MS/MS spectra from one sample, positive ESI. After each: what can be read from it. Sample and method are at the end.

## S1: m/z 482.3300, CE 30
major, above 20% of base peak: 55.0544 [C4H7+] 81.0699 [C6H9+] 83.0856 [C6H11+] 89.0598 95.0856 [C7H11+] 133.0860 161.1319 [C12H17+] 205.0904 283.1745
minor, below 20%: 57.0699 [C4H9+] 59.0493 [C3H7O+] 67.0542 [C5H7+] 69.0700 [C5H9+] 79.0544 [C6H7+] 88.0394 [C3H6NO2+] 93.0698 [C7H9+] 97.1019 [C7H13+] 107.0858 [C8H11+] 109.1012 [C8H13+] 115.0578 [C6H11S+] 119.0856 [C9H11+] 121.1016 [C9H13+] 133.0993 135.1163 [C10H15+] 145.1009 [C11H13+] 159.0842 [C8H15OS+] 163.1482 [C12H19+] 177.1122 179.1436 [C12H19O+] 187.0797 [C9H15O2S+] 204.1066 210.1495 [C12H20NO2+] 222.1166 [C9H20NO3S+] 228.1603 [C12H22NO3+] 361.3091 [C24H41O2+] 482.3272 [precursor]
Annotation?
Tentative composition C27H48NO4S+. This spectrum alone may not be enough to confirm it. Estimated probability 0.62. Retention time: 5.0 min.
Structure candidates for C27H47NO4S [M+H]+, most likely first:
- CC(CCC(=O)NCCS(C)=O)C1CCC2C3C(O)CC4CC(O)CCC4(C)C3CCC12C, p=0.05
- CC(CCC(=O)NCCS(C)=O)C1CCC2C3CCC4CC(O)CCC4(C)C3CC(O)C12C, p=0.04
- CSCCNC(=O)CCC(C)C1CCC2C3C(O)CC4CC(O)CCC4(C)C3CC(O)C12C, p=0.03
- something else, p=0.88

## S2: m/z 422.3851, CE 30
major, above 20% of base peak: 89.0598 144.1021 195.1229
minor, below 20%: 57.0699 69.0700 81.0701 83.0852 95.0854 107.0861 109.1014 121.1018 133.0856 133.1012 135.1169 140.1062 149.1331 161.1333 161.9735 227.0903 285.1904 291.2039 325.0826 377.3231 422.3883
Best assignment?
By mass alone: 149.1331 C11H17+, 144.1021 C7H14NO2+, 135.1169 C10H15+, 133.1012 C10H13+, 121.1018 C9H13+, 109.1014 C8H13+, 107.0861 C8H11+, 95.0854 C7H11+, 89.0598 C4H9O2+, 83.0852 C6H11+, 81.0701 C6H9+, 69.0700 C5H9+, 57.0699 C4H9+. Retention time: 5.0 min.

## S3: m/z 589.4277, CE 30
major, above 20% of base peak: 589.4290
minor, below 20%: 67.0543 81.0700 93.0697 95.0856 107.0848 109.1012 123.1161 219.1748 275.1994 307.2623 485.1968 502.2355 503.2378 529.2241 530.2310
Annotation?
By mass alone: 109.1012 C8H13+, 95.0856 C7H11+, 93.0697 C7H9+, 81.0700 C6H9+, 67.0543 C5H7+. Retention time: 5.0 min.

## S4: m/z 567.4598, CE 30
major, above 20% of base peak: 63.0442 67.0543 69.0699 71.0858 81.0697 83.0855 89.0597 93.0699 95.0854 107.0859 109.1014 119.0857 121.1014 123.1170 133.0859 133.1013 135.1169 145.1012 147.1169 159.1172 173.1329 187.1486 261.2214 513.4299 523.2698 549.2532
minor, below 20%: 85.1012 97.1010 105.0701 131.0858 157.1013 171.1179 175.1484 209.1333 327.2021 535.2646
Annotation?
Precursor loses 3 H2O to 513.4299. By mass alone: 173.1329 C13H17+, 159.1172 C12H15+, 157.1013 C12H13+, 147.1169 C11H15+, 145.1012 C11H13+, 135.1169 C10H15+, 133.1013 C10H13+, 133.0859 C6H13O3+, 131.0858 C10H11+, 123.1170 C9H15+, 121.1014 C9H13+, 119.0857 C9H11+, 109.1014 C8H13+, 107.0859 C8H11+, 105.0701 C8H9+, 97.1010 C7H13+, 95.0854 C7H11+, 93.0699 C7H9+, 89.0597 C4H9O2+, 85.1012 C6H13+, 83.0855 C6H11+, 81.0697 C6H9+, 71.0858 C5H11+, 69.0699 C5H9+, 67.0543 C5H7+, 63.0442 C2H7O2+. Retention time: 5.0 min.

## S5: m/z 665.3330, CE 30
major, above 20% of base peak: 593.2761 [C35H37N4O5+] 605.3122 [C37H41N4O4+] 665.3327 [precursor]
minor, below 20%: 73.9274 74.0389 81.0699 [C6H9+] 89.0598 95.0856 [C7H11+] 97.1011 105.0699 107.0855 109.1011 117.0911 119.0857 147.1159 459.2195 460.2274 [C32H30NO2+] 461.2331 462.2415 473.2352 496.2708 505.2262 515.2444 533.1483 533.2545 [C33H33N4O3+] 534.2557 535.2691 552.3273 561.2527 565.2852 575.2630 594.2792 606.3150 633.3087 [C38H41N4O5+] 634.3132 637.3345
Best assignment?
Tentative composition C39H45N4O6+. Estimated probability 0.54. Retention time: 5.1 min.
Structure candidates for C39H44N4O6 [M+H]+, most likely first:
- CC=CCOC(=O)CCC1C2=C3c4[nH]c(c(C)c4C(=O)C3C(=O)OC)C=c3[nH]c(c(C=O)c3CC)=Cc3[nH]c(c(C)c3CC)C=C(N2)C1C, p=0.14
- C=CC1=C2C=c3[nH]c(c(CC)c3C)=Cc3[nH]c4c(c3C)C(=O)C(C(=O)OC)C4=C3NC(=CC(=C1C)[NH+]2[O-])C(C)C3CCC(=O)OCC=CC, p=0.07
- C=Cc1c2[nH]c(c1C)C=C1NC(=C3C4=C(C(=O)C3C(=O)OC)C(C)=C(C=c3[nH]c(c(C)c3CC)=C2)[NH+]4[O-])C(CCC(=O)OCC=CC)C1C, p=0.06
- C=Cc1c2[nH]c(c1C)C=C1C(C)C(CCC(=O)OCC=CC)C(=C3c4[nH]c(c(C)c4C(=O)C3C(=O)OC)C=c3[nH]c(c(C)c3CC)=C2)[NH+]1[O-], p=0.04
- something else, p=0.69

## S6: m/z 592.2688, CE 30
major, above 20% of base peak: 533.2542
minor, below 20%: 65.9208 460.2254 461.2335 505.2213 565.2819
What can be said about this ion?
Unknown. The spectrum may be mixed. Retention time: 5.1 min.

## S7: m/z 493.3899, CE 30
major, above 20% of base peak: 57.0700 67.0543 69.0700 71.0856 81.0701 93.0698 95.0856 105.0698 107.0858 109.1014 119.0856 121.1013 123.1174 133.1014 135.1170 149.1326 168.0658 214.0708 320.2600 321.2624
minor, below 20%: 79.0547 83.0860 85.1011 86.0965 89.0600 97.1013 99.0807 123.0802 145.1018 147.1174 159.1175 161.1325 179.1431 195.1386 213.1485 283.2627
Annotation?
By mass alone: 168.0658 C8H10NO3+, 161.1325 C12H17+, 159.1175 C12H15+, 149.1326 C11H17+, 147.1174 C11H15+, 145.1018 C11H13+, 135.1170 C10H15+, 133.1014 C10H13+, 123.1174 C9H15+, 123.0802 C8H11O+, 121.1013 C9H13+, 119.0856 C9H11+, 109.1014 C8H13+, 107.0858 C8H11+, 105.0698 C8H9+, 99.0807 C6H11O+, 97.1013 C7H13+, 95.0856 C7H11+, 93.0698 C7H9+, 89.0600 C4H9O2+, 86.0965 C5H12N+, 85.1011 C6H13+, 83.0860 C6H11+, 81.0701 C6H9+, 79.0547 C6H7+, 71.0856 C5H11+, 69.0700 C5H9+, 67.0543 C5H7+, 57.0700 C4H9+. Retention time: 5.1 min.

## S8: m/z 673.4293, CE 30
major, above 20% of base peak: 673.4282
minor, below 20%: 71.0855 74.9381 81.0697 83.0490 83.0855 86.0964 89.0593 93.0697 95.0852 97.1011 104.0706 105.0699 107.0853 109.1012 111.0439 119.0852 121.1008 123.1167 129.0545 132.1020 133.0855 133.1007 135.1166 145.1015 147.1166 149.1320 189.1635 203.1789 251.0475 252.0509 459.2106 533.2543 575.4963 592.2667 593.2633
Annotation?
By mass alone: 149.1320 C11H17+, 147.1166 C11H15+, 145.1015 C11H13+, 135.1166 C10H15+, 133.1007 C10H13+, 132.1020 C6H14NO2+, 129.0545 C6H9O3+, 123.1167 C9H15+, 121.1008 C9H13+, 119.0852 C9H11+, 111.0439 C6H7O2+, 109.1012 C8H13+, 107.0853 C8H11+, 105.0699 C8H9+, 104.0706 C4H10NO2+, 97.1011 C7H13+, 95.0852 C7H11+, 93.0697 C7H9+, 89.0593 C4H9O2+, 86.0964 C5H12N+, 83.0855 C6H11+, 83.0490 C5H7O+, 81.0697 C6H9+, 71.0855 C5H11+. Formula candidates: C33H62N4O8P+ (92% of fragment height). Retention time: 5.2 min.

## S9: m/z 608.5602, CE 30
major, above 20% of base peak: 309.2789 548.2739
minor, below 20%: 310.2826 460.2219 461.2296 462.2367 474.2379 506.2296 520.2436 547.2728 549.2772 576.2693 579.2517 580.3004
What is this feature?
Tentative composition C38H74NO4+. The spectrum may be mixed. Retention time: 5.2 min.

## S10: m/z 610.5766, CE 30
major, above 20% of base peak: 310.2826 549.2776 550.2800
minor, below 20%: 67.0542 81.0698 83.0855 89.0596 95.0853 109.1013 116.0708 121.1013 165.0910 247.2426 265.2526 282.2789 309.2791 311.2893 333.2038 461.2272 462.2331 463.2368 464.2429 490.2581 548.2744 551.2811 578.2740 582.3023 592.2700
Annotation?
Tentative composition C38H76NO4+. Retention time: 5.2 min.

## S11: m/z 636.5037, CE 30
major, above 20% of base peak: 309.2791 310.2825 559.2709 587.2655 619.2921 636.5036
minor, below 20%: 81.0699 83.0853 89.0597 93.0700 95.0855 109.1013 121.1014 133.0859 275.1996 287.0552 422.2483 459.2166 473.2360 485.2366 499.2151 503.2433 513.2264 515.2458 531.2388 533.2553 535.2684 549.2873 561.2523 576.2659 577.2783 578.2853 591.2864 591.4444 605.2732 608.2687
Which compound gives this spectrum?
Tentative composition C34H70NO9+. This ion alone may not settle the call. Much of the strong signal is not assigned to this ion. The spectrum may be mixed. Retention time: 5.2 min.

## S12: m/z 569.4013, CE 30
major, above 20% of base peak: 569.4023 [precursor]
minor, below 20%: 81.0701 [C6H9+] 95.0854 [C7H11+] 119.0855 [C9H11+] 133.1014 [C10H13+] 287.1460 [C12H24NaO6+]
Identity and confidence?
Tentatively CCCCCCCCC=CCCCCCCCC(=O)OCCOCCOCCOCCOCCOCCO or a related isomer (C30H58O8, [M+Na]+). Likely class: Fatty Acyls. This ion alone may not settle the call. Estimated probability 0.70. Retention time: 5.2 min.

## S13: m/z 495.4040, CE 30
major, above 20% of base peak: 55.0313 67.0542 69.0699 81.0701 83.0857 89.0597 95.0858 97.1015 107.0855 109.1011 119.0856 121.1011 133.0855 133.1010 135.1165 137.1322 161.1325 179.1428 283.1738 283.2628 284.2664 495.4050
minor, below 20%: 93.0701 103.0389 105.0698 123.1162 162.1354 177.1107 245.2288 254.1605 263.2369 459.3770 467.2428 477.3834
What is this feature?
By mass alone: 161.1325 C12H17+, 137.1322 C10H17+, 135.1165 C10H15+, 133.1010 C10H13+, 123.1162 C9H15+, 121.1011 C9H13+, 119.0856 C9H11+, 109.1011 C8H13+, 107.0855 C8H11+, 105.0698 C8H9+, 103.0389 C4H7O3+, 97.1015 C7H13+, 95.0858 C7H11+, 93.0701 C7H9+, 89.0597 C4H9O2+, 83.0857 C6H11+, 81.0701 C6H9+, 69.0699 C5H9+, 67.0542 C5H7+. Retention time: 5.2 min.

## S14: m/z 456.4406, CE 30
major, above 20% of base peak: 200.2010 [C12H26NO+] 283.2635 [C18H35O2+] 456.4417 [precursor]
minor, below 20%: 51.0315 57.0699 [C4H9+] 69.0700 70.0653 71.0856 [C5H11+] 81.0699 88.0756 95.0858 [C7H11+] 97.1015 102.0917 107.0492 107.0852 109.1008 123.1159 135.1167 179.1069 200.1771 201.2049 218.2116 [C12H28NO2+] 227.2006 [C14H27O2+] 256.2642 [C16H34NO+] 284.2673 306.2784 438.3465
What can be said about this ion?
Tentative composition C28H58NO3+. Estimated probability 0.89. Retention time: 5.2 min.

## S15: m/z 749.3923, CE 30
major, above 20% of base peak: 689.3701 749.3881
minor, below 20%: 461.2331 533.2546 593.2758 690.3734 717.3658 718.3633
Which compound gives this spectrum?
Precursor loses C2H4O2 to 689.3701. The spectrum may be mixed. Retention time: 5.2 min.

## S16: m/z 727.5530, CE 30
major, above 20% of base peak: 89.0597 [C4H9O2+] 133.0861 [C6H13O3+] 177.1122 [C8H17O4+]
minor, below 20%: 80.9562 83.0856 [C6H11+] 85.1012 [C6H13+] 87.0440 [C4H7O2+] 90.0631 95.0857 97.1012 [C7H13+] 99.1171 111.1170 [C8H15+] 117.0911 [C6H13O2+] 131.0704 [C6H11O3+] 134.0895 161.1174 175.0960 221.1379 [C10H21O5+] 265.1647 313.3105 [C20H41O2+] 357.3370 [C22H45O3+] 459.2831 533.2565 573.4916 592.2668 593.2755 599.5030 683.5301 [C36H75O11+] 684.5359
Which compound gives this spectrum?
Tentative composition C38H79O12+. This ion alone may not settle the call. Estimated probability 0.73. Retention time: 5.2 min.

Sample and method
Organism: Medicago sativa (alfalfa silage)
Mass spectrometer: Thermo Orbitrap Exploris 120
Material: alfalfa silage
Method: positive mode
Treatment: Lactiplantibacillus plantarum BX62 inoculation
This injection: factor: BX62 inoculation; chromatography: Reversed phase; Phenomenex Kinetex HILIC (50 x 2.1 mm, 2.6 μm); sample source: BX62 Silage
Data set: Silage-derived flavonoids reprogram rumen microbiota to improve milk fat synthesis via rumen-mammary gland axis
